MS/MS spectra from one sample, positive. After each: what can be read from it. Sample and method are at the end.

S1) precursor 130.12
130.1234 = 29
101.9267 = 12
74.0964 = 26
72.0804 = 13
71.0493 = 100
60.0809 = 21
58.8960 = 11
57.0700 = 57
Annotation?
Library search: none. No confident formula. Small ions: 74.0964 C4H12N+, 72.0804 C4H10N+, 60.0809 C3H10N+. tR 14.8 min.

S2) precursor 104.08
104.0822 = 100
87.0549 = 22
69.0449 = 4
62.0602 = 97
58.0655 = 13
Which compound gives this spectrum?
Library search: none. No confident formula. Small ions: 87.0549 C3H7N2O+, 62.0602 C2H8NO+. tR 15.0 min.

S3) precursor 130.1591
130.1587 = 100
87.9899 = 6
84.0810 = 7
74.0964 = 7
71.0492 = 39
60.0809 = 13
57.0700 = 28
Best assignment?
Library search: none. No confident formula. Small ions: 74.0964 C4H12N+, 60.0809 C3H10N+, 57.0700 C4H9+. tR 14.8 min.

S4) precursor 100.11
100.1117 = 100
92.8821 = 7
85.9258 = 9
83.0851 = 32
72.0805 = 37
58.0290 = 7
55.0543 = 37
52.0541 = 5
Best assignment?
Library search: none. No confident formula. Small ions: 83.0851 C6H11+, 72.0805 C4H10N+. tR 15.0 min.

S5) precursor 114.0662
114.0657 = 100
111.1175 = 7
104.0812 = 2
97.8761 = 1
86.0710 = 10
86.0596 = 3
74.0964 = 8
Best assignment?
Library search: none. No confident formula. Small ions: 86.0710 C3H8N3+. tR 14.9 min.

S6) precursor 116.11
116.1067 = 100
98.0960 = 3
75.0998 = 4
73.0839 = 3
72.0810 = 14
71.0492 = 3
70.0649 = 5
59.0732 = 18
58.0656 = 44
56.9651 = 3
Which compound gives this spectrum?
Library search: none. No confident formula. tR 14.9 min.

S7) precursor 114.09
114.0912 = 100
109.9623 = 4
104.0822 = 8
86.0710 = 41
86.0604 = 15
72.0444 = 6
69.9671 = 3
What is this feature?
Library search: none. No confident formula. Small ions: 86.0710 C3H8N3+, 86.0604 C4H8NO+, 72.0444 C3H6NO+. tR 14.9 min.

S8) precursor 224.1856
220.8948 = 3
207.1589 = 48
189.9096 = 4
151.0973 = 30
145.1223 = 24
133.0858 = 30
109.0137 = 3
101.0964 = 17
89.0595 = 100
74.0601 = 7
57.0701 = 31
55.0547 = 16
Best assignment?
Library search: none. No confident formula. tR 14.9 min.

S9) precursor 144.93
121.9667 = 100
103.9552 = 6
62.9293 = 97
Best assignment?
Reads as inorganic or metal-containing ion. Confidence 0.80. tR 15.0 min.

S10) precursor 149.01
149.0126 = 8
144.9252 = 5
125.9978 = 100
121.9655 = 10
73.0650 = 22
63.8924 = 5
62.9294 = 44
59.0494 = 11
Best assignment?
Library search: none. No confident formula. tR 14.9 min.

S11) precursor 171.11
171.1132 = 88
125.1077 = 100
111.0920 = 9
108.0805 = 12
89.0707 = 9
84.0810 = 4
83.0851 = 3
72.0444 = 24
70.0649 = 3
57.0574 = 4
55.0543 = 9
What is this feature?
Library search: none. No confident formula. Small ions: 89.0707 C3H9N2O+. tR 15.0 min.

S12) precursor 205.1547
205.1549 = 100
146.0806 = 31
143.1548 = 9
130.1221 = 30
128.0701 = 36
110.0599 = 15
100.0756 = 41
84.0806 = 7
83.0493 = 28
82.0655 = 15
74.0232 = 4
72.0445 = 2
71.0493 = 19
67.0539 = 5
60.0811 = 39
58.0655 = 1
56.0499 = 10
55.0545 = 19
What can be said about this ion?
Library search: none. No confident formula. Small ions: 143.1548 C8H19N2+, 100.0756 C5H10NO+, 84.0806 C5H10N+, 83.0493 C5H7O+, 74.0232 C2H4NO2+, 71.0493 C4H7O+, 67.0539 C5H7+, 60.0811 C3H10N+, 56.0499 C3H6N+, 55.0545 C4H7+. Possible markers: 84.0806 (lysine or pipecolate immonium). tR 14.8 min.

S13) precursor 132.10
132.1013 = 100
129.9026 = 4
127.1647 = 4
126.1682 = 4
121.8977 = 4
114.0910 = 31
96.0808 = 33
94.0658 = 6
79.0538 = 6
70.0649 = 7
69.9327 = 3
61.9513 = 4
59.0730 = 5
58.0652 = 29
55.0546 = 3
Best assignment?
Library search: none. No confident formula. Small ions: 70.0649 C4H8N+, 58.0652 C3H8N+. Possible markers: 70.0649 (proline immonium). tR 14.9 min.

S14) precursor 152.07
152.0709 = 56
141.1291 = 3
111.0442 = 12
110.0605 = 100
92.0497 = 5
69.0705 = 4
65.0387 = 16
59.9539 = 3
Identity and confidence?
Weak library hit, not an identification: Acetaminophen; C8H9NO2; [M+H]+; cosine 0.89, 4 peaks. No confident formula. Small ions: 111.0442 C6H7O2+, 110.0605 C6H8NO+, 65.0387 C5H5+. tR 14.9 min.

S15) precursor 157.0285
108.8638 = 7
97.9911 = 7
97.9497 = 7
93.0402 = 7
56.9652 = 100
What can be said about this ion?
Reads as inorganic or metal-containing ion. Confidence 0.65. tR 14.9 min.

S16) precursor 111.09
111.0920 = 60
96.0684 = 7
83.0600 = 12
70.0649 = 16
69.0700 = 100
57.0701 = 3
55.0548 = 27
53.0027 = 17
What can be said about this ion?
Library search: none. No confident formula. Small ions: 83.0600 C4H7N2+, 70.0649 C4H8N+, 69.0700 C5H9+. Possible markers: 70.0649 (proline immonium). tR 14.8 min.

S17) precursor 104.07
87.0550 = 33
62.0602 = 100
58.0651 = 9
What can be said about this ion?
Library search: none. No confident formula. Small ions: 62.0602 C2H8NO+, 58.0651 C3H8N+. tR 14.9 min.

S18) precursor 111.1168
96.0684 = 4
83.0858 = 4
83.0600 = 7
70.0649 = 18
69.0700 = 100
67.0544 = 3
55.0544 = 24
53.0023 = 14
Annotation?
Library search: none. No confident formula. Small ions: 69.0700 C5H9+, 55.0544 C4H7+. tR 15.0 min.

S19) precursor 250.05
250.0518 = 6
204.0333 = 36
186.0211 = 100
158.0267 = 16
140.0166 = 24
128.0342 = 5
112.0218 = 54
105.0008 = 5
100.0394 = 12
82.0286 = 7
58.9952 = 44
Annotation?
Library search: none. No confident formula. Small ions: 100.0394 C4H6NO2+, 82.0286 C4H4NO+. tR 14.8 min.

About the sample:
Organism or sample type: Homo sapiens
Mass spectrometer: Q Exactive
Preparation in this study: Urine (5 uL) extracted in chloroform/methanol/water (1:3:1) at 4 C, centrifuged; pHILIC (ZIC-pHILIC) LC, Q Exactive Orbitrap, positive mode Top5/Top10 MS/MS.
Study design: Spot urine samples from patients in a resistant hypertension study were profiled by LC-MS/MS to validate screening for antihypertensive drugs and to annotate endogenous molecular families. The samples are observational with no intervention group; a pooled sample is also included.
Sample metadata: smoking: NonSmoker; material: urine; extract: chloroform/methanol/water (1:3:1); clinical group: resistant hypertension patients; method: pHILIC, Q Exactive, positive mode MS/MS
Data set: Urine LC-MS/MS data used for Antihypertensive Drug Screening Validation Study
